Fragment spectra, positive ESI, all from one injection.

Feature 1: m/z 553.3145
x=117.0544 | y=99 | label=C5H9O3+ / x=184.0743 | y=7 / x=311.9848 | y=5 / x=339.2880 | y=100 | label=C21H39O3+ / x=340.2867 | y=17 / x=357.0284 | y=3 / x=381.2946 | y=4 / x=382.3082 | y=3 / x=491.3096 | y=3 / x=517.2921 | y=25 | label=C26H46O8P+ loss of 2 H2O / x=518.3004 | y=6 / x=527.9982 | y=3 / x=535.3049 | y=6 | label=C26H48O9P+ loss of H2O / x=550.3442 | y=3 / x=550.3832 | y=14 / x=551.2382 | y=7 / x=551.3881 | y=8 / x=553.3182 | y=5 | label=C26H50O10P+ precursor
Ion formula probably C26H50O10P+. tR 527 s.

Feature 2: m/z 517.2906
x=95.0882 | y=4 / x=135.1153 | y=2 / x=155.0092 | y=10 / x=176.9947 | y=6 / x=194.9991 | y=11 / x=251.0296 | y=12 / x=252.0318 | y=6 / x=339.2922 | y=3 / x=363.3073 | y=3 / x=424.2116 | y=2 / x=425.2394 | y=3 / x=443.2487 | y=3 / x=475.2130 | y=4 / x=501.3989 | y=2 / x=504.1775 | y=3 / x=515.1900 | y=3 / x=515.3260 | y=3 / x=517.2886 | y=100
Ion formula probably C24H47NaO8P+. This scan alone may not settle the call. tR 527 s.

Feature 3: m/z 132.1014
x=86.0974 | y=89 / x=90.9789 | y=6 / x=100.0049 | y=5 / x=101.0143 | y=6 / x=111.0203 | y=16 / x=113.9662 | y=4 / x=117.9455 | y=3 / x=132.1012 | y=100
The ion is C6H14NO2+. This scan alone may not settle the call. tR 527 s.

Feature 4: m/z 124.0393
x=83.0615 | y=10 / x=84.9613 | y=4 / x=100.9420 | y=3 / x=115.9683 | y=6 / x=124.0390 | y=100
Ion formula probably C6H6NO2+. tR 527 s.

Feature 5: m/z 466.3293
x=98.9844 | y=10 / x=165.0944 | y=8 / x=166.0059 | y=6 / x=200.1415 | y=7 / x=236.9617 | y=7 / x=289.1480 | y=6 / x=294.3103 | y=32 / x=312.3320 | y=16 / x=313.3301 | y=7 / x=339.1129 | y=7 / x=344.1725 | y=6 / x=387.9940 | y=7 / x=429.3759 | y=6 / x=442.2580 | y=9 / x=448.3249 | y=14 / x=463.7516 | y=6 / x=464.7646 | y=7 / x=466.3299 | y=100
Ion formula probably C23H49NO6P+. tR 527 s.

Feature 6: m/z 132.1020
x=86.0641 | y=5 / x=86.0970 | y=100 | label=C5H12N+ loss of CH2O2 / x=88.0198 | y=9 / x=97.0098 | y=11 / x=115.9619 | y=6 / x=121.0317 | y=9 / x=121.9690 | y=9 / x=132.1009 | y=97 | label=C6H14NO2+ precursor
Ion C6H14NO2+, likely [M+H]+ of C6H13NO2; structure open. Likely class: Carboxylic acids and derivatives. This scan alone may not settle the call. tR 528 s.
Possible structures for C6H13NO2 [M+H]+ (probability): Leucine, CC(C)CC(N)C(=O)O 0.31; Isoleucine, CCC(C)C(N)C(=O)O 0.03; other 0.66

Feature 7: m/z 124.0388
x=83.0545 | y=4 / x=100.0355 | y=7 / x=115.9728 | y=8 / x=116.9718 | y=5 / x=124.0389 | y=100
Ion formula probably C6H6NO2+. tR 528 s.

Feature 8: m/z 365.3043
x=97.1001 | y=3 / x=107.0881 | y=4 / x=111.0814 | y=3 / x=123.0433 | y=100 | label=C7H7O2+ / x=124.0479 | y=6 / x=137.0591 | y=9 | label=C8H9O2+ / x=160.0202 | y=3 / x=291.2298 | y=4 / x=301.9554 | y=3 / x=319.2239 | y=4 / x=325.1961 | y=4 / x=342.7432 | y=4 / x=347.2335 | y=4 / x=347.2964 | y=34 / x=348.2984 | y=10 / x=363.2476 | y=12 / x=363.2971 | y=7 / x=365.3018 | y=72 | label=C23H41O3+ precursor
Ion formula probably C23H41O3+. This scan alone may not settle the call. tR 528 s.

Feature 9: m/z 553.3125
x=117.0545 | y=90 | label=C5H9O3+ / x=118.0605 | y=4 / x=123.1164 | y=4 / x=132.0719 | y=4 / x=155.0105 | y=8 | label=C3H8O5P+ / x=184.0725 | y=13 | label=C9H12O4+• / x=253.0517 | y=6 / x=339.2121 | y=4 / x=339.2889 | y=100 | label=C21H39O3+ / x=340.2911 | y=27 / x=367.3115 | y=8 / x=381.3014 | y=5 | label=C23H41O4+ loss of C3H9O6P / x=517.2912 | y=31 | label=C26H46O8P+ loss of 2 H2O / x=518.2964 | y=8 / x=535.3091 | y=4 / x=550.3832 | y=11 / x=551.4207 | y=5 / x=551.4931 | y=4
Ion formula probably C26H50O10P+. tR 529 s.

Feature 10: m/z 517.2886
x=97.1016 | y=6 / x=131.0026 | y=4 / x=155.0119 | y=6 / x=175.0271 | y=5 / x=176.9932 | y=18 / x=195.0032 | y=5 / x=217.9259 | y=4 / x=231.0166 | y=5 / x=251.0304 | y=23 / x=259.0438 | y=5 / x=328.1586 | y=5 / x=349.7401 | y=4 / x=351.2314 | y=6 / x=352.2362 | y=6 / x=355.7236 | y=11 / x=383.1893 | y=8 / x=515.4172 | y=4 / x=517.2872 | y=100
Small ions: 97.1016 C7H13+. tR 529 s.

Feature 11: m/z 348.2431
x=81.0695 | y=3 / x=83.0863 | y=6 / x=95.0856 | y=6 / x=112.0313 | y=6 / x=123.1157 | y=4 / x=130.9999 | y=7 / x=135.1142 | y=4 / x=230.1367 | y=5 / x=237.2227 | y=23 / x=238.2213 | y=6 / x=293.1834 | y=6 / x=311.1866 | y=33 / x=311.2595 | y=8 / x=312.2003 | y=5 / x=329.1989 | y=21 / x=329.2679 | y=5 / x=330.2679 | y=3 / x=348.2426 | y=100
Small ions: 95.0856 C7H11+, 83.0863 C6H11+, 81.0695 C6H9+. tR 530 s.

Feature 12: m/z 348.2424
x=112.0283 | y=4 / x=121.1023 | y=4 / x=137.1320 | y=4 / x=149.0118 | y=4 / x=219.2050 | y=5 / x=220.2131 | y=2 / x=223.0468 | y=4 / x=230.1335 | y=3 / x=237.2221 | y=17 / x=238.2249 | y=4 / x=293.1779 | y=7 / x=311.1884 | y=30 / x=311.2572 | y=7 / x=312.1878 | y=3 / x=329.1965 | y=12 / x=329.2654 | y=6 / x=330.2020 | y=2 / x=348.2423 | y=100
Small ions: 137.1320 C10H17+. tR 531 s.

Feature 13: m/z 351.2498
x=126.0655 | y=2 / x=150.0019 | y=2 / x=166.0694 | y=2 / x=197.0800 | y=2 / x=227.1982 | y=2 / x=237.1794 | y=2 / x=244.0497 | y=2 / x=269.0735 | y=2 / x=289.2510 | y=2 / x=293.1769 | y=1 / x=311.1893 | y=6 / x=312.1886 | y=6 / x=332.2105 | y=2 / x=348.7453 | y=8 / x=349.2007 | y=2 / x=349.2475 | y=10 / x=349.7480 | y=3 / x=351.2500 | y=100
Ion formula probably C19H36NaO4+. This ion alone may not settle the call. tR 532 s.

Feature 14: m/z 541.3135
x=98.9856 | y=3 / x=106.0510 | y=4 / x=131.0699 | y=84 | label=C6H11O3+ / x=132.0750 | y=5 / x=145.0794 | y=5 / x=146.0891 | y=7 / x=155.0060 | y=5 / x=184.0793 | y=5 / x=239.2348 | y=4 / x=267.0613 | y=4 / x=313.2718 | y=100 | label=C19H37O3+ / x=314.2757 | y=23 / x=355.3127 | y=6 / x=369.3045 | y=4 / x=505.2947 | y=33 | label=C25H46O8P+ loss of 2 H2O / x=506.2959 | y=13 / x=522.3355 | y=4 / x=538.3811 | y=3
Ion formula probably C25H50O10P+. tR 534 s.

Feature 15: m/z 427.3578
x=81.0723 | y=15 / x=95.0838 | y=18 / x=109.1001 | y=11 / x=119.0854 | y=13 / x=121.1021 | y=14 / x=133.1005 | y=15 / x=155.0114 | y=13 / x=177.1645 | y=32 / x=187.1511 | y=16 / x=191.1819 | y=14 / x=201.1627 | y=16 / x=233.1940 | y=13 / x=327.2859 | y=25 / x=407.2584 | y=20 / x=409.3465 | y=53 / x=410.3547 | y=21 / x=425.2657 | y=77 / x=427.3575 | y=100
Ion formula probably C29H47O2+. tR 537 s.

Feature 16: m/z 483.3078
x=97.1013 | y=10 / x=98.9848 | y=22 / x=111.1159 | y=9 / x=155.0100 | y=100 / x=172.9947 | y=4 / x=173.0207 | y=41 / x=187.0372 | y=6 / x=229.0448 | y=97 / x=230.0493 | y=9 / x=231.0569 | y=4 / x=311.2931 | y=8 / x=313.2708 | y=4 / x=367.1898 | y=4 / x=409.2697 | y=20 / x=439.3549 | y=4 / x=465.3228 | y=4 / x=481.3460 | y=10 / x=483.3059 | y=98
Small ions: 111.1159 C8H15+, 97.1013 C7H13+. tR 538 s.

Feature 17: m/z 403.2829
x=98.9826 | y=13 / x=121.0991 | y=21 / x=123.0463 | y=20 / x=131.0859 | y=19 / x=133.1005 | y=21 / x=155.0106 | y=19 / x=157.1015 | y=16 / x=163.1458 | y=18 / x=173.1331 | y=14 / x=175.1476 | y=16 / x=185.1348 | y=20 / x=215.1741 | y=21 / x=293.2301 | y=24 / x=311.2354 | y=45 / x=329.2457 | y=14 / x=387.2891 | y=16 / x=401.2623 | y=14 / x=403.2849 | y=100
The ion is C25H39O4+. tR 539 s.

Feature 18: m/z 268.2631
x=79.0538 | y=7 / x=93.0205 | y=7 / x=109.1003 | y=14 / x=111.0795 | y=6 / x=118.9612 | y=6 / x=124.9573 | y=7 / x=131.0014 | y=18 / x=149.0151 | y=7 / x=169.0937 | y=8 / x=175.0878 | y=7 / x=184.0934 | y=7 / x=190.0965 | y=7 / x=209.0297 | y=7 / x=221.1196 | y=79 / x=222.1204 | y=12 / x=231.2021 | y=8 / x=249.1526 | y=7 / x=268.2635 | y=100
Ion formula probably C17H34NO+. This scan alone may not settle the call. tR 539 s.

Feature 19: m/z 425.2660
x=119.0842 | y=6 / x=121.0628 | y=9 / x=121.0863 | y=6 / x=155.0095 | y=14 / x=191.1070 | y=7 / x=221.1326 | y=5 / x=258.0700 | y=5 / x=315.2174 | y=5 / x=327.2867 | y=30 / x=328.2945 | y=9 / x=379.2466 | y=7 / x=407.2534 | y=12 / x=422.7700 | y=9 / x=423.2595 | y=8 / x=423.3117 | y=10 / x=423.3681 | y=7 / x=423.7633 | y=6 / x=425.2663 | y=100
Ion formula probably C25H38NaO4+. This ion alone may not settle the call. tR 540 s.

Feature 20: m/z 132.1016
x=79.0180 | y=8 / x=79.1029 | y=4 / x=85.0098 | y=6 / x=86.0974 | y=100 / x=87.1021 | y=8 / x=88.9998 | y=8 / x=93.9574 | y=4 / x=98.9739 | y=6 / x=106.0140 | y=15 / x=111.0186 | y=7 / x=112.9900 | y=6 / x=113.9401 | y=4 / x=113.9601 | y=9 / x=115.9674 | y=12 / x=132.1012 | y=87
The ion is C6H14NO2+. This scan alone may not settle the call. tR 540 s.

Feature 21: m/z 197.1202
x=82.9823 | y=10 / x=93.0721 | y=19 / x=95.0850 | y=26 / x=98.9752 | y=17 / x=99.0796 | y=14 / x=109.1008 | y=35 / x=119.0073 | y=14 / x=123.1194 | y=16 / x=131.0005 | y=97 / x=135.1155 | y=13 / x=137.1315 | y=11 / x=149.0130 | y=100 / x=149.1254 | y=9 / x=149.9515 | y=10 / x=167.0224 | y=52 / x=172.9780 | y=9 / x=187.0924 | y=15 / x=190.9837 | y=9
Losses from the precursor: C2H2O3 to 123.1194. tR 541 s.

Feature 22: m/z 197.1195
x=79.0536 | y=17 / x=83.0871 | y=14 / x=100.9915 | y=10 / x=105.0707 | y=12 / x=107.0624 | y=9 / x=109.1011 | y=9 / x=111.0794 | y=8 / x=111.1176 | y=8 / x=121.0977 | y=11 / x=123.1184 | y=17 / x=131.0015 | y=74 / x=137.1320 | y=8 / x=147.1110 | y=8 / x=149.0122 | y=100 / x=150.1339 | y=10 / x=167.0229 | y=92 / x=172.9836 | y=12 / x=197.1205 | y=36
Losses from the precursor: C2H2O3 to 123.1184. Small ions: 111.1176 C8H15+, 105.0707 C8H9+. tR 542 s.

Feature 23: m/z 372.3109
x=81.0700 | y=13 | label=C6H9+ / x=95.0853 | y=16 | label=C7H11+ / x=131.0015 | y=21 / x=135.1161 | y=8 | label=C10H15+ / x=137.1310 | y=10 / x=149.0122 | y=9 / x=179.1788 | y=7 | label=C13H23+ loss of C8H19NO4 / x=243.1447 | y=12 / x=245.2263 | y=34 | label=C18H29+ loss of C3H13NO4 / x=246.2288 | y=8 / x=263.2364 | y=100 | label=C18H31O+ loss of C3H11NO3 / x=264.2411 | y=23 / x=319.1916 | y=14 / x=337.2047 | y=32 / x=337.2747 | y=42 | label=C21H37O3+ loss of H2O + NH3 / x=338.2078 | y=8 / x=338.2780 | y=11 / x=355.2855 | y=11 | label=C21H39O4+ loss of NH3
Ion C21H42NO4+, likely [M+NH4]+ of C21H38O4; structure open. tR 545 s.

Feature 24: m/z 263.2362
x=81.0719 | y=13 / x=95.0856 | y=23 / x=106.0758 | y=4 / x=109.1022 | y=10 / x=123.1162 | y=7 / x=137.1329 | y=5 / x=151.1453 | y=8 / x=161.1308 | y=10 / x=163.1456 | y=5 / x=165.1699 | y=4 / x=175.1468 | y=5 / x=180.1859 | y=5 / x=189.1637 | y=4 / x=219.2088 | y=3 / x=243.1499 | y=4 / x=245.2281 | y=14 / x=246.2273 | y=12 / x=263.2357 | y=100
The ion is C18H31O+. Possibly formed in the source. tR 545 s.

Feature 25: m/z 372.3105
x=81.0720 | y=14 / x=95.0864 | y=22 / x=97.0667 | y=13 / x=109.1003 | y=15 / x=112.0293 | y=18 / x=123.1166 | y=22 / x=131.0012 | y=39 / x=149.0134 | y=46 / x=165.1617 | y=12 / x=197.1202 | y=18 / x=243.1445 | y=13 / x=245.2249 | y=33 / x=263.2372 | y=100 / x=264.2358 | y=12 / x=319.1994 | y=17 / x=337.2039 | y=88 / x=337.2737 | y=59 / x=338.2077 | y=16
Ion formula probably C21H42NO4+. This scan alone may not settle the call. tR 545 s.

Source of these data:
Species: Mus musculus
MS platform: maXis
Study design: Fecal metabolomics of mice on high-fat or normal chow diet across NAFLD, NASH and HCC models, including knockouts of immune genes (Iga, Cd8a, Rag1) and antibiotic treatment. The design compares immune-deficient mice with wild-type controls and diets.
Sample metadata: strain: C57Bl/6; material: feces; genotype: wild type; antibiotics: none; method: reverse phase C18, ESI positive, maXis Impact HD; treatment: normal chow diet; extract: ethanol-water (9:1); time: 6 months
Title: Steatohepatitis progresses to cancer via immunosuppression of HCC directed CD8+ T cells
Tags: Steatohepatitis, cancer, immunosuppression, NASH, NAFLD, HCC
